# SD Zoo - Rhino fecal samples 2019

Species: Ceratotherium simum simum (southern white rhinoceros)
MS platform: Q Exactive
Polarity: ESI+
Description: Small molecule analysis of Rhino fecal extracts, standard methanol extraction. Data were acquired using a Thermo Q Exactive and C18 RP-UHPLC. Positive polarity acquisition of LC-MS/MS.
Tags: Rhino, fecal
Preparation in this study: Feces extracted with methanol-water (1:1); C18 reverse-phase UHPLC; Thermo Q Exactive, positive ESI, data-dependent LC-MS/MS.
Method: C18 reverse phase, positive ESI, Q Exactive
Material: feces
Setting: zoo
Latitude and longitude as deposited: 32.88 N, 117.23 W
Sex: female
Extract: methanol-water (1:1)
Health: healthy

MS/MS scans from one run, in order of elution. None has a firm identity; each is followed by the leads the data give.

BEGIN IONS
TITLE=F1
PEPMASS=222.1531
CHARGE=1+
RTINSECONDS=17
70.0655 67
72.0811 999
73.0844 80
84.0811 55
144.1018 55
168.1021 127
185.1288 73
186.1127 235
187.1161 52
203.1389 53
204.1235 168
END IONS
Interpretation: C9H21N2O4+; most likely C9H20N2O4 as [M+H]+. No structure assigned. What was isolated is the M+1 isotope of that ion. Confidence 0.92.

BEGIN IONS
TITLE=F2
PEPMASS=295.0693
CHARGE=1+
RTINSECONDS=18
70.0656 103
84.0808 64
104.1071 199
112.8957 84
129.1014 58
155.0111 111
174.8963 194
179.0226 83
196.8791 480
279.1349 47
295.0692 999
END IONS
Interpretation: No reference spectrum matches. No confident formula. Fragments with one fitting formula: 104.1071 C5H14NO+, 84.0808 C5H10N+, 70.0656 C4H8N+. Often a marker: 104.1071 (choline), 70.0656 (proline immonium); isomers are possible.

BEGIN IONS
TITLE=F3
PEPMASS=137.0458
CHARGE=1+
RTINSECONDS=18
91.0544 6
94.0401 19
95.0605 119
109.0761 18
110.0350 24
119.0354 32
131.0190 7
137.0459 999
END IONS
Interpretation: C5H5N4O+; most likely C5H4N4O as [M+H]+. No structure assigned.
